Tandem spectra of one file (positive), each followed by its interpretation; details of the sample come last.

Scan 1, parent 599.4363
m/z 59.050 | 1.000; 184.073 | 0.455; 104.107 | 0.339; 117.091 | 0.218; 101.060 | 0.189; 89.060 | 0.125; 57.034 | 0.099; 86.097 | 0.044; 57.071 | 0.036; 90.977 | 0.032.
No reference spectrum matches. Formula: undetermined. Low-mass fragments fit 117.091 C6H13O2+, 104.107 C5H14NO+, 101.060 C5H9O2+, 89.060 C4H9O2+, 59.050 C3H7O+, 57.034 C3H5O+. Eluted at 1887 s.

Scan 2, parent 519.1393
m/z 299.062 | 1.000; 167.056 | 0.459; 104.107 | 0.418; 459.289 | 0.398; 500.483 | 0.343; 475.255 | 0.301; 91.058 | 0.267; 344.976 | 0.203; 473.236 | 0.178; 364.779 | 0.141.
Likely metal adduct ion. Eluted at 1891 s.

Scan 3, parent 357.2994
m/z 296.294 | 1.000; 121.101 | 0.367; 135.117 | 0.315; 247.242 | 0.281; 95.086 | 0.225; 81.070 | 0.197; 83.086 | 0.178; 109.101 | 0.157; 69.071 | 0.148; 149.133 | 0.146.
Ion formula C21H41O4+; adduct and structure open. Likely class: Glycerolipids. Eluted at 1888 s.
Annotated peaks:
- 247.242 C18H31+
- 149.133 C11H17+
- 135.117 C10H15+
- 121.101 C9H13+
- 109.101 C8H13+
- 95.086 C7H11+
- 83.086 C6H11+
- 81.070 C6H9+
- 69.071 C5H9+

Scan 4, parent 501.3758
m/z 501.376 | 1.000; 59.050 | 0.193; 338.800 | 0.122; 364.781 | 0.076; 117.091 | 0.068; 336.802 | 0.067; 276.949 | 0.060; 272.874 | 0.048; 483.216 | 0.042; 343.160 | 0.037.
Tentative composition C26H54NaO7+. This ion alone may not settle the call. Eluted at 1855 s.

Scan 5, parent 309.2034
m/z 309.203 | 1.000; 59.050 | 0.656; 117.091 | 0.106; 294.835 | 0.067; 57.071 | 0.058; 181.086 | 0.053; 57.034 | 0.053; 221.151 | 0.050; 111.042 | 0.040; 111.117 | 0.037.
[M+Na]+ of C16H30O4; best candidate, uncertain: 2,2,4-Trimethyl-1,3-pentadienol diisobutyrate, CC(C)C(=O)OCC(C)(C)C(OC(=O)C(C)C)C(C)C. Eluted at 1868 s.
Annotated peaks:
- 309.203 precursor
- 117.091 C6H13O2+
- 111.117 C8H15+
- 111.042 C4H8NaO2+
- 59.050 C3H7O+
- 57.071 C4H9+
- 57.034 C3H5O+
Chance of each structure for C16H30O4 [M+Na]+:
- 2,2,4-Trimethyl-1,3-pentadienol diisobutyrate, CC(C)C(=O)OCC(C)(C)C(OC(=O)C(C)C)C(C)C, p=0.51
- other, p=0.49

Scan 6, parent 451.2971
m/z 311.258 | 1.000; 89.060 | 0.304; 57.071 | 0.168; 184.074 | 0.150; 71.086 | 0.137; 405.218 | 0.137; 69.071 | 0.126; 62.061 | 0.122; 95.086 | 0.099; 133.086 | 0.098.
Ion formula C28H44KO2+; adduct and structure open. This ion alone may not settle the call. Eluted at 1881 s.

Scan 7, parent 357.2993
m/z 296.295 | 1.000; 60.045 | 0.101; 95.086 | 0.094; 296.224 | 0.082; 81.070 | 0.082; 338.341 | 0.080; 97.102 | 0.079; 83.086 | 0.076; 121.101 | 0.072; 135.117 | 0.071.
Ion formula C21H41O4+; adduct and structure open. Eluted at 1855 s.

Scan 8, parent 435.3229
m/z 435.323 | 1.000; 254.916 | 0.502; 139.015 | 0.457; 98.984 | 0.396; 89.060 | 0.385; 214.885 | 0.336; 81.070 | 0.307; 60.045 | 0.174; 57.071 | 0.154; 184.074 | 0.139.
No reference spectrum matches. Formula: undetermined. Low-mass fragments fit 89.060 C4H9O2+, 81.070 C6H9+, 60.045 C2H6NO+, 57.071 C4H9+. Eluted at 1873 s.

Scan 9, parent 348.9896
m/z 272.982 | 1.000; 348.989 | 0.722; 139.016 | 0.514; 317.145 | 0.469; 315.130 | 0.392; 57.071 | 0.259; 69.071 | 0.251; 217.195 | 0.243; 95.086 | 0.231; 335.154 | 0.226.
Likely Tris(1-chloro-2-propyl)phosphate, CC(CCl)OP(=O)(OC(C)CCl)OC(C)CCl or a close isomer (C9H18Cl3O4P, [M+Na]+). Likely class: Organic phosphoric acids and derivatives. Eluted at 1870 s.
Annotated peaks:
- 348.989 precursor
- 95.086 C7H11+
- 69.071 C5H9+
- 57.071 C4H9+
Chance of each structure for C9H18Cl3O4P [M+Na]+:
- Tris(1-chloro-2-propyl)phosphate, CC(CCl)OP(=O)(OC(C)CCl)OC(C)CCl, p=0.15
- Tris(3-chloropropyl) phosphate, O=P(OCCCCl)(OCCCCl)OCCCCl, p=0.04
- other, p=0.81

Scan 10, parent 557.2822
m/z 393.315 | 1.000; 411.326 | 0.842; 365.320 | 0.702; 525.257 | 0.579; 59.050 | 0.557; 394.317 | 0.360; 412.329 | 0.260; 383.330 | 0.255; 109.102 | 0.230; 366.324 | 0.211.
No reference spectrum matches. Formula: undetermined. Neutral losses: CH4O to 525.257. Low-mass fragments fit 109.102 C8H13+. Eluted at 1880 s.

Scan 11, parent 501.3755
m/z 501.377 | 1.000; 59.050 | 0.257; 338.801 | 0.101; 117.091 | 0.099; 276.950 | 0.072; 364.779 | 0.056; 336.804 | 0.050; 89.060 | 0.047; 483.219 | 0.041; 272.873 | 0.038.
Tentative composition C26H54NaO7+. This ion alone may not settle the call. Eluted at 1878 s.

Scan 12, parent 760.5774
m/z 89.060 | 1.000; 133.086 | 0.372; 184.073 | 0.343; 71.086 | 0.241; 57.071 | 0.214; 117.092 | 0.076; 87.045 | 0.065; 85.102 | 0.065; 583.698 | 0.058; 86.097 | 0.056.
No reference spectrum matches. Formula: undetermined. Low-mass fragments fit 133.086 C6H13O3+, 117.092 C6H13O2+, 89.060 C4H9O2+, 87.045 C4H7O2+, 86.097 C5H12N+, 85.102 C6H13+, 71.086 C5H11+, 57.071 C4H9+. Eluted at 1850 s.

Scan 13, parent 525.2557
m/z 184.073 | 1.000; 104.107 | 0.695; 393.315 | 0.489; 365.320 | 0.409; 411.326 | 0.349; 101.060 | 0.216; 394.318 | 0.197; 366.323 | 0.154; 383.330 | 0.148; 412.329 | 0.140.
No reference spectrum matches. Formula: undetermined. Low-mass fragments fit 104.107 C5H14NO+, 101.060 C5H9O2+. Eluted at 1881 s.

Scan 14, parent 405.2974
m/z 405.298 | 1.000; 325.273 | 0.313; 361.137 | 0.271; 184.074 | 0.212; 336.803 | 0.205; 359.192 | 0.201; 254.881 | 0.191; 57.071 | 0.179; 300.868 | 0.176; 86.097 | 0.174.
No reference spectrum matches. Formula: undetermined. Low-mass fragments fit 86.097 C5H12N+, 57.071 C4H9+. Eluted at 1864 s.

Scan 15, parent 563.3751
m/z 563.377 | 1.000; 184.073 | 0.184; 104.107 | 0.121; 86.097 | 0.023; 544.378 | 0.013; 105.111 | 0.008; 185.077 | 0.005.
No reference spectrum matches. Formula: undetermined. Low-mass fragments fit 104.107 C5H14NO+, 86.097 C5H12N+. Eluted at 1883 s.

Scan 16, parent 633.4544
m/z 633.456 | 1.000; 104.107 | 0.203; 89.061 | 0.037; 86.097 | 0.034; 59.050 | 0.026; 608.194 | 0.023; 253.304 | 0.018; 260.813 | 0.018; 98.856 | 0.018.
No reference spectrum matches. Formula: undetermined. Low-mass fragments fit 104.107 C5H14NO+, 89.061 C4H9O2+, 86.097 C5H12N+. Eluted at 1856 s.

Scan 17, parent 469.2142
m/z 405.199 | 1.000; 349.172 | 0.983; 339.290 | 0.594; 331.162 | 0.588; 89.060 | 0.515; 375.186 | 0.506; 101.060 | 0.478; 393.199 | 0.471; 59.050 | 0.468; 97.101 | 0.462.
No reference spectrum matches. Formula: undetermined. Neutral losses: CH2O2 + H2O to 405.199. Low-mass fragments fit 101.060 C5H9O2+, 97.101 C7H13+, 89.060 C4H9O2+, 59.050 C3H7O+. Eluted at 1884 s.

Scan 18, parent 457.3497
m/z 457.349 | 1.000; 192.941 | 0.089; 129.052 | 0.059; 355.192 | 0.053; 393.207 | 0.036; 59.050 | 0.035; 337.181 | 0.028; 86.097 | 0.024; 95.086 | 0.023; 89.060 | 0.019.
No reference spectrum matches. Formula: undetermined. Low-mass fragments fit 95.086 C7H11+, 89.060 C4H9O2+, 86.097 C5H12N+, 59.050 C3H7O+. Eluted at 1882 s.

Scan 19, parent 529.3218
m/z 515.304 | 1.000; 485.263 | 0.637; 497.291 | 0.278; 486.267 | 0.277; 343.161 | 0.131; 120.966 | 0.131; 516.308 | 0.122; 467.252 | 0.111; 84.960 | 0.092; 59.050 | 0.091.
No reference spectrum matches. Formula: undetermined. Low-mass fragments fit 59.050 C3H7O+. Eluted at 1879 s.

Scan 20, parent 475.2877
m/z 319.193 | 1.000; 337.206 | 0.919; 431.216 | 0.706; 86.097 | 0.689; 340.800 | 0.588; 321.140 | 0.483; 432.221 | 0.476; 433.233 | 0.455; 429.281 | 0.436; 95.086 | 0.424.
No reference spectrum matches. Formula: undetermined. Low-mass fragments fit 95.086 C7H11+, 86.097 C5H12N+. Eluted at 1865 s.

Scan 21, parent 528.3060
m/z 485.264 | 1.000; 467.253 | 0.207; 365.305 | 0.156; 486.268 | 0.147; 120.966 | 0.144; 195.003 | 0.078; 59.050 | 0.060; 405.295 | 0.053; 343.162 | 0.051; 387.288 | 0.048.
A weak lead: LPE 20:2, C25H48NO7P, [M+Na]+. Eluted at 1871 s.
Annotated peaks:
- 485.264 C23H43NaO7P+ loss of C2H5N
- 387.288 C23H40NaO3+
- 195.003 C3H9NaO6P+
- 59.050 C3H7O+

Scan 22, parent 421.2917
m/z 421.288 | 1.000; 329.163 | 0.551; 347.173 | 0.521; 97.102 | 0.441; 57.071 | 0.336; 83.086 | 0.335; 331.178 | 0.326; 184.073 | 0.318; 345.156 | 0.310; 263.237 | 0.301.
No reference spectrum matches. Formula: undetermined. Low-mass fragments fit 97.102 C7H13+, 83.086 C6H11+. Eluted at 1879 s.

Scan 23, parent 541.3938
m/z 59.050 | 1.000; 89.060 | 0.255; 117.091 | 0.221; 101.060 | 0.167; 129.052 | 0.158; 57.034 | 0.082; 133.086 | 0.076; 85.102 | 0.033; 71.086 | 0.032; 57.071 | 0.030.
Likely PPG (9), CC(O)COC(C)COC(C)COC(C)COC(C)COC(C)COC(C)COC(C)COC(C)CO or a close isomer (C27H56O10, [M+H]+). Likely class: Organooxygen compounds. Eluted at 1883 s.
Annotated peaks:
- 133.086 C6H13O3+
- 117.091 C6H13O2+
- 101.060 C5H9O2+
- 89.060 C4H9O2+
- 59.050 C3H7O+
- 57.034 C3H5O+
Chance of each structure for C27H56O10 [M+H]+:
- PPG (9), CC(O)COC(C)COC(C)COC(C)COC(C)COC(C)COC(C)COC(C)COC(C)CO, p=0.49
- other, p=0.51

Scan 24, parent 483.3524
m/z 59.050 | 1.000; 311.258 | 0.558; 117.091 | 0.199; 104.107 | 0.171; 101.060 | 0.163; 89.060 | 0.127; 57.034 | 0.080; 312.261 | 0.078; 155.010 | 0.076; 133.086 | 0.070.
Likely PPG (8), CC(O)COC(C)COC(C)COC(C)COC(C)COC(C)COC(C)COC(C)CO or a close isomer (C24H50O9, [M+H]+). Likely class: Organooxygen compounds. Eluted at 1873 s.
Annotated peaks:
- 133.086 C6H13O3+
- 117.091 C6H13O2+
- 101.060 C5H9O2+
- 89.060 C4H9O2+
- 59.050 C3H7O+
- 57.034 C3H5O+
Chance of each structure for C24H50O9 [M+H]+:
- PPG (8), CC(O)COC(C)COC(C)COC(C)COC(C)COC(C)COC(C)COC(C)CO, p=0.21
- CC(O)COC(C)COC(C)COC(C)COCC(C)OCC(C)OCC(C)OCC(C)O, p=0.13
- other, p=0.66

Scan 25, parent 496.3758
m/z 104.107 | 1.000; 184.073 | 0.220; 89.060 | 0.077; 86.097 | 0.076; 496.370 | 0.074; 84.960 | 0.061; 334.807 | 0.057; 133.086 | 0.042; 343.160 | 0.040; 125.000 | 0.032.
Likely the lipid LPC O-17:0 (C25H54NO6P, [M+H]+). Eluted at 1877 s.
Annotated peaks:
- 184.073 C5H15NO4P+
- 104.107 C5H14NO+
- 86.097 C5H12N+

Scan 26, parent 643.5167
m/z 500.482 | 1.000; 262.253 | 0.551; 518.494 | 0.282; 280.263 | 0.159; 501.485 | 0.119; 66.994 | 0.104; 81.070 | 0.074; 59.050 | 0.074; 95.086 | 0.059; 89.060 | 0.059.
[M+H]+ of C36H71N2O5P; a weak lead is CCCCCCCCCC=CCCC=CC(O)C(COP(=O)(O)CCN)NC(=O)CCCCCCCCCCCCCCC or something close to it. Likely class: Sphingolipids. Eluted at 1891 s.
Annotated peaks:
- 518.494 C34H64NO2+
- 500.482 C34H62NO+
- 262.253 C18H32N+
- 95.086 C7H11+
- 81.070 C6H9+
- 59.050 C3H7O+
Chance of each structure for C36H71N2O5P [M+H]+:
- CCCCCCCCCC=CCCC=CC(O)C(COP(=O)(O)CCN)NC(=O)CCCCCCCCCCCCCCC, p=0.38
- other, p=0.62

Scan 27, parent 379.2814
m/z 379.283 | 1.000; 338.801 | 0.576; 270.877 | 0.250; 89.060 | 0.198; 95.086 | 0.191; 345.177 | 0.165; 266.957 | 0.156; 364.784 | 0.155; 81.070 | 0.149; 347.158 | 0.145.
Likely formula C21H40O4 ([M+Na]+, ion C21H40NaO4+). Eluted at 1875 s.

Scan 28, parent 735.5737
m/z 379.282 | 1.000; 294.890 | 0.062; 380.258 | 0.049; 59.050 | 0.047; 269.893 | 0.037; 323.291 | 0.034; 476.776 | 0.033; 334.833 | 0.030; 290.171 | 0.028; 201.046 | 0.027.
Likely the lipid MG 18:1 (C21H40O4, [2M+Na]+). This ion alone may not settle the call. Eluted at 1881 s.
Annotated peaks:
- 379.282 C21H40NaO4+
- 59.050 C3H7O+

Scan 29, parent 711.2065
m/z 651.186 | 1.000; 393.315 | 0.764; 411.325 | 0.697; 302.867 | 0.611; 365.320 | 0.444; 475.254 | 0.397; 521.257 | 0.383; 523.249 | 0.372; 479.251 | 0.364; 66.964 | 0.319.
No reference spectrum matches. Formula: undetermined. Neutral losses: C2H4O2 to 651.186. Eluted at 1882 s.

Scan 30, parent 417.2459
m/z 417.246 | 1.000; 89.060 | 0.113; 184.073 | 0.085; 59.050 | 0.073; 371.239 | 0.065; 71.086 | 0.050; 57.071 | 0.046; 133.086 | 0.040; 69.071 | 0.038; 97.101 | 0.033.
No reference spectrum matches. Formula: undetermined. Low-mass fragments fit 133.086 C6H13O3+, 97.101 C7H13+, 89.060 C4H9O2+, 71.086 C5H11+, 69.071 C5H9+, 59.050 C3H7O+, 57.071 C4H9+. Eluted at 1860 s.

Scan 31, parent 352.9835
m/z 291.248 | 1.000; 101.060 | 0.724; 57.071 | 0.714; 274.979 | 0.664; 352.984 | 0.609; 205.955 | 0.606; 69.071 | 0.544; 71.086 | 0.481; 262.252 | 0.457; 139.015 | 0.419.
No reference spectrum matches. Formula: undetermined. Low-mass fragments fit 101.060 C5H9O2+, 71.086 C5H11+, 69.071 C5H9+, 57.071 C4H9+. Eluted at 1872 s.

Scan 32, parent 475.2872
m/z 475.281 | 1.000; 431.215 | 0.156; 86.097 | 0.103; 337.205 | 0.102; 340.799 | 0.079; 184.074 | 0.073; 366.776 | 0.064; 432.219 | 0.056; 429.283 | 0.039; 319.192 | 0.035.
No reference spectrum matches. Formula: undetermined. Neutral losses: CH2O2 to 429.283. Low-mass fragments fit 86.097 C5H12N+. Eluted at 1888 s.

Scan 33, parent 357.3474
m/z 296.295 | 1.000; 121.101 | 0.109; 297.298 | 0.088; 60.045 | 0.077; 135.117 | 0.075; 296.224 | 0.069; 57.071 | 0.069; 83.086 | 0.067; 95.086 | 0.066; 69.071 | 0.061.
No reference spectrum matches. Formula candidates: C21H45N2O2+ (71% of fragment height). Top candidate: [M+H]+ of C21H44N2O2. If C21H45N2O2+: assigned ions: 296.295 C19H38NO+, 135.117 C10H15+, 121.101 C9H13+, 95.086 C7H11+, 83.086 C6H11+, 69.071 C5H9+, 60.045 C2H6NO+, 57.071 C4H9+. Eluted at 1893 s.

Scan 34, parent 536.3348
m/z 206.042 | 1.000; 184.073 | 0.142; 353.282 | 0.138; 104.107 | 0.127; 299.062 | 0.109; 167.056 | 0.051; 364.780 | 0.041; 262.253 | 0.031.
Tentative composition C26H51NO8P+. This spectrum alone may not be enough to confirm it. Eluted at 1867 s.
Annotated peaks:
- 353.282 C18H42O4P+
- 206.042 C3H13NO7P+
- 184.073 C5H15NO4P+
- 104.107 C5H14NO+

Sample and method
Organism: Bathymodiolus azoricus
Mass spectrometer: Q Exactive
Preparation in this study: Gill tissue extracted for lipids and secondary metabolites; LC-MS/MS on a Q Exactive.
Material: gill tissue
Dataset: Bathymodiolus comp
